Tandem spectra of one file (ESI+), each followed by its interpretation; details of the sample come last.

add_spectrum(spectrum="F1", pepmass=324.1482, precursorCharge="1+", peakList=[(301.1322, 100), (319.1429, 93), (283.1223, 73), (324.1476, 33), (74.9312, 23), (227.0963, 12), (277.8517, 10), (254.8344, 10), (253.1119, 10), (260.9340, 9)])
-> No annotation. tR 294 s.

add_spectrum(spectrum="F2", pepmass=470.3300, precursorCharge="1+", peakList=[(59.0496, 100, "C3H7O+"), (117.0909, 38, "C6H13O2+"), (87.0440, 27, "C4H7O2+"), (175.1322, 9, "C9H19O3+"), (111.0441, 6, "C6H7O2+"), (80.9487, 4), (398.6838, 4)])
-> Best ion formula, uncertain: C22H48NO9+. Confidence 0.72. tR 297 s.

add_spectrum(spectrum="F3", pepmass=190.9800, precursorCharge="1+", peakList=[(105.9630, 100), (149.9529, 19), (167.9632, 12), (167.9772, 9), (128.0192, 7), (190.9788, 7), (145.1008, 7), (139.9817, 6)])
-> Likely inorganic or metal-containing ion. Confidence 0.80. tR 298 s.

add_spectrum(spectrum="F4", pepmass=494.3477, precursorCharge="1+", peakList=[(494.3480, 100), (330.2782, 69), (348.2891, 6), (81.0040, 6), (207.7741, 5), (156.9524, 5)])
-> Tentative formulas, best first: C28H48NO6+ 0.50. tR 302 s.

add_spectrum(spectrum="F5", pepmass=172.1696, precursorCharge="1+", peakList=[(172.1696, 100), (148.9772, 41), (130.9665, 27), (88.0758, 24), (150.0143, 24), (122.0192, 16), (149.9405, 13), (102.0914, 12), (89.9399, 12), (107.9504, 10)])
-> Ion C10H22NO+, likely [M+H]+ of C10H21NO; structure open. tR 304 s.

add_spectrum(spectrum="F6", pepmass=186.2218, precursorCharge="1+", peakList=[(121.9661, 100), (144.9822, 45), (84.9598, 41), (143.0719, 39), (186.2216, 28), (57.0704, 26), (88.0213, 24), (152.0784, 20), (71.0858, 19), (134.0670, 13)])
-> Best ion formula, uncertain: C12H28N+. Much of the strong signal is not assigned to this ion. tR 306 s.

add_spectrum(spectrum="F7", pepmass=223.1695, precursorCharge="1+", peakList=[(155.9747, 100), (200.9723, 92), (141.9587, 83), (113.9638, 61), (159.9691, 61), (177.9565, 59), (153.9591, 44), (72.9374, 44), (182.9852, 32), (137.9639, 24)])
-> Best ion formula, uncertain: C14H23O2+. Much of the strong signal is not assigned to this ion. tR 308 s.

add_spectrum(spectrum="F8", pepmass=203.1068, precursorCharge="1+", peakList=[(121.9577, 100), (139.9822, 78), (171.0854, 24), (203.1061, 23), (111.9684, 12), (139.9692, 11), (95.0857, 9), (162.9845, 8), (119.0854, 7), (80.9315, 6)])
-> Best ion formula, uncertain: C13H15O2+. A better scan would help confirm this. Much of the strong signal is not assigned to this ion. tR 309 s.

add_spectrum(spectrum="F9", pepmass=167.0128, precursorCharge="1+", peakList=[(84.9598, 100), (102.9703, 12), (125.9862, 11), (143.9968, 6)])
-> Likely inorganic or metal-containing ion. Confidence 0.80. tR 310 s.

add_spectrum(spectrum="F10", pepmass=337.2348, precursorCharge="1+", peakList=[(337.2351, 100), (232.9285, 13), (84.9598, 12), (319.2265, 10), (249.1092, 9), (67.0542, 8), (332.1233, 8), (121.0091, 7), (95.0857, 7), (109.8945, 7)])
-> Best ion formula, uncertain: C18H34NaO4+. A better scan would help confirm this. tR 311 s.

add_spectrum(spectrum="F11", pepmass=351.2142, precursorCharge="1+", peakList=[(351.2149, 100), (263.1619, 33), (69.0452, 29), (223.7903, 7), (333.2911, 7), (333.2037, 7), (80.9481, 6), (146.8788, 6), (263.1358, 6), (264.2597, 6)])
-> Best ion formula, uncertain: C18H32NaO5+. A better scan would help confirm this. tR 312 s.

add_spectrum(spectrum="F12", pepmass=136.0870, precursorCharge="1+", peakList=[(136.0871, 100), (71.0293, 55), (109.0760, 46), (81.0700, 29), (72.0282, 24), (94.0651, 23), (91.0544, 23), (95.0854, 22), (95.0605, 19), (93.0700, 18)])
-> Ion formula C7H10N3+; adduct and structure open. tR 313 s.

add_spectrum(spectrum="F13", pepmass=295.1876, precursorCharge="1+", peakList=[(207.1357, 100, "C11H20NaO2+ (loss of C4H8O2)"), (277.2166, 33), (81.0700, 31, "C6H9+"), (295.1874, 27, "C15H28NaO4+ (precursor)"), (95.0855, 26, "C7H11+"), (121.1015, 19, "C9H13+"), (277.1784, 18, "C15H26NaO3+ (loss of H2O)"), (67.0547, 17, "C5H7+"), (93.0699, 17, "C7H9+"), (84.9598, 17)])
-> Ion C15H28NaO4+, likely [M+Na]+ of C15H28O4; structure open. Confidence 0.77. tR 314 s.

add_spectrum(spectrum="F14", pepmass=295.2261, precursorCharge="1+", peakList=[(207.1356, 100), (277.2150, 74), (295.2253, 62, "C18H31O3+ (precursor)"), (81.0699, 57, "C6H9+"), (121.1014, 53, "C9H13+"), (95.0857, 50, "C7H11+"), (93.0705, 48, "C7H9+"), (67.0546, 42, "C5H7+"), (193.1203, 36), (135.1168, 35, "C10H15+")])
-> Ion formula C18H31O3+; adduct and structure open. Confidence 1.00. tR 314 s.

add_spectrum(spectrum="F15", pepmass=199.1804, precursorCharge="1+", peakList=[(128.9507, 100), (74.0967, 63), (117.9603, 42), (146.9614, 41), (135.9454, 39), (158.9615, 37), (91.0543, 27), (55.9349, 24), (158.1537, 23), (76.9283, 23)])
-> Best ion formula, uncertain: C11H23N2O+. This spectrum alone may not be enough to confirm it. Much of the strong signal is not assigned to this ion. tR 314 s.

add_spectrum(spectrum="F16", pepmass=259.1903, precursorCharge="1+", peakList=[(95.0855, 100, "C7H11+"), (177.1636, 89, "C13H21+ (loss of CH6O4)"), (259.1900, 86, "C14H27O4+ (precursor)"), (121.1011, 73, "C9H13+"), (97.1012, 56, "C7H13+"), (81.0700, 56, "C6H9+"), (195.1742, 50, "C13H23O+ (loss of CH2O2 + H2O)"), (69.0702, 50, "C5H9+"), (83.0857, 47, "C6H11+"), (57.0704, 42, "C4H9+")])
-> Likely Tetradecanedioic acid, O=C(O)CCCCCCCCCCCCC(=O)O or a close isomer (C14H26O4, [M+H]+). Confidence 0.70. tR 315 s.
Ranked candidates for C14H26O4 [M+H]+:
  Tetradecanedioic acid, O=C(O)CCCCCCCCCCCCC(=O)O, p=0.70
  none of these, p=0.30

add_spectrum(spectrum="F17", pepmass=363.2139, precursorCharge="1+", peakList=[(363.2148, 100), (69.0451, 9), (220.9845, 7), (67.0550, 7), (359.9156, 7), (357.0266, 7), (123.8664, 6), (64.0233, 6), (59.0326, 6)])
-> Ion formula C19H32NaO5+; adduct and structure open. This ion alone may not settle the call. tR 316 s.

add_spectrum(spectrum="F18", pepmass=616.4638, precursorCharge="1+", peakList=[(59.0496, 100, "C3H7O+"), (117.0908, 32, "C6H13O2+"), (175.1332, 14, "C9H19O3+"), (89.0597, 7, "C4H9O2+ (piece *COC(C)CO)"), (57.0340, 6, "C3H5O+")])
-> Likely PPG (10), CC(O)COC(C)COC(C)COC(C)COC(C)COC(C)COC(C)COC(C)COC(C)COC(C)CO (C30H62O11, [M+NH4]+). Confidence 0.81. tR 317 s.
Ranked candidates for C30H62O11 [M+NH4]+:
  PPG (10), CC(O)COC(C)COC(C)COC(C)COC(C)COC(C)COC(C)COC(C)COC(C)COC(C)CO, p=0.81
  CC(O)COC(C)COC(C)COC(C)COC(C)COCC(C)OCC(C)OCC(C)OCC(C)OCC(C)O, p=0.06
  none of these, p=0.13

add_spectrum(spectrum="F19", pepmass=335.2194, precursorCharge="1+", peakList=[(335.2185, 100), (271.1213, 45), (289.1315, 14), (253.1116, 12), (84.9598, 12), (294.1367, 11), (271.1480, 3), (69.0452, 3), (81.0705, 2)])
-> Ion formula C18H32NaO4+; adduct and structure open. This ion alone may not settle the call. tR 319 s.

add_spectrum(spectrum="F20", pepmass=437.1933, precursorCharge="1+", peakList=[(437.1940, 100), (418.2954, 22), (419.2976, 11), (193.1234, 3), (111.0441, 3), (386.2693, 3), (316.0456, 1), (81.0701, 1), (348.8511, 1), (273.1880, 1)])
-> Fragments with one fitting formula: 111.0441 C6H7O2+, 81.0701 C6H9+. tR 321 s.

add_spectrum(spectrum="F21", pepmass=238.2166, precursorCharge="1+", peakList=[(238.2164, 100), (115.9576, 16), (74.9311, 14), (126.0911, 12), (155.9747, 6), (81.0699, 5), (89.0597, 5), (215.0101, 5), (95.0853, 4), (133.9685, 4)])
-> Fragments with one fitting formula: 95.0853 C7H11+, 81.0699 C6H9+. tR 326 s.

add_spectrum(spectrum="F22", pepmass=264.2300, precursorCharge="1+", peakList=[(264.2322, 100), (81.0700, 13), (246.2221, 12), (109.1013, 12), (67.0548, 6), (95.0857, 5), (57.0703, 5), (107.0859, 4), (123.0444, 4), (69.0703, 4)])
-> Fragments with one fitting formula: 69.0703 C5H9+, 57.0703 C4H9+. tR 327 s.

add_spectrum(spectrum="F23", pepmass=198.1852, precursorCharge="1+", peakList=[(115.9640, 100), (74.9312, 51), (91.0543, 42, "C7H7+"), (95.0856, 34, "C7H11+"), (83.0857, 32, "C6H11+"), (109.1013, 24, "C8H13+ (loss of C4H11NO)"), (198.1850, 24, "C12H24NO+ (precursor)"), (97.1013, 23, "C7H13+"), (74.0967, 22, "C4H12N+"), (81.0701, 21, "C6H9+")])
-> Best ion formula, uncertain: C12H24NO+. Confidence 0.50. tR 331 s.

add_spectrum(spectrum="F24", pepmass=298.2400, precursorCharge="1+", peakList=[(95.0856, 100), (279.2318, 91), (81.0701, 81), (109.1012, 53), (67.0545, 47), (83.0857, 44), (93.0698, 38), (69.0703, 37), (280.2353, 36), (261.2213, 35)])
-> Fragments with one fitting formula: 95.0856 C7H11+, 93.0698 C7H9+, 83.0857 C6H11+, 81.0701 C6H9+, 69.0703 C5H9+, 67.0545 C5H7+. tR 335 s.

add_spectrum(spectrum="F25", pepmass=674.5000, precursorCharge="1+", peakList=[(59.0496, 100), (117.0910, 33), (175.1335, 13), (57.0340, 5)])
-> Tentative formulas, best first: C40H68NO7+ 0.80. If right, neutral C40H67NO7, [M+H]+. If C40H68NO7+: fragments: 175.1335 C9H19O3+, 117.0910 C6H13O2+, 59.0496 C3H7O+, 57.0340 C3H5O+. tR 337 s.

add_spectrum(spectrum="F26", pepmass=305.2086, precursorCharge="1+", peakList=[(305.2086, 100, "C17H30NaO3+ (precursor)"), (84.9598, 20), (121.1015, 18, "C9H13+"), (135.1166, 7, "C10H15+"), (107.0858, 7, "C8H11+"), (93.0699, 6, "C7H9+"), (258.8786, 6), (67.0544, 5, "C5H7+"), (81.0702, 4, "C6H9+"), (109.9371, 3)])
-> Ion formula C17H30NaO3+; adduct and structure open. This ion alone may not settle the call. Confidence 0.96. tR 340 s.

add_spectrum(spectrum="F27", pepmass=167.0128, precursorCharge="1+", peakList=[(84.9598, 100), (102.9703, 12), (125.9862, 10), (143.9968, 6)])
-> Likely inorganic or metal-containing ion. Confidence 0.80. tR 340 s.

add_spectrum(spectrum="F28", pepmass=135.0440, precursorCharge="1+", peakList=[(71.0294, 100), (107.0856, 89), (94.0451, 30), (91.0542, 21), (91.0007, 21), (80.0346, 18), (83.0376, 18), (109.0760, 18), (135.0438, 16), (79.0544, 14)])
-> Best ion formula, uncertain: C8H7O2+. May be an in-source fragment. Much of the strong signal is not assigned to this ion. tR 341 s.

add_spectrum(spectrum="F29", pepmass=277.2005, precursorCharge="1+", peakList=[(59.0496, 100, "C3H7O+"), (57.0704, 18, "C4H9+"), (87.0441, 10, "C4H7O2+"), (213.0795, 10), (95.0856, 7, "C7H11+"), (81.0701, 7, "C6H9+"), (230.8819, 7), (121.1010, 7, "C9H13+"), (84.9600, 7), (67.0546, 6, "C5H7+")])
-> Best ion formula, uncertain: C14H29O5+. Confidence 0.82. tR 344 s.

add_spectrum(spectrum="F30", pepmass=211.1693, precursorCharge="1+", peakList=[(128.9507, 100), (183.1745, 92, "C12H23O+ (loss of CO)"), (88.9527, 83), (97.0648, 72, "C6H9O+"), (57.0704, 54, "C4H9+"), (146.9614, 48), (211.1691, 42, "C13H23O2+ (precursor)"), (95.0855, 35, "C7H11+"), (71.0494, 35, "C4H7O+"), (169.9775, 32)])
-> Best ion formula, uncertain: C13H23O2+. Confidence 0.69. tR 345 s.

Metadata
Mass spectrometer: Q Exactive
Method: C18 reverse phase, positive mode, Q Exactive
Run type: blank
Dataset: ONR Primary - plasma
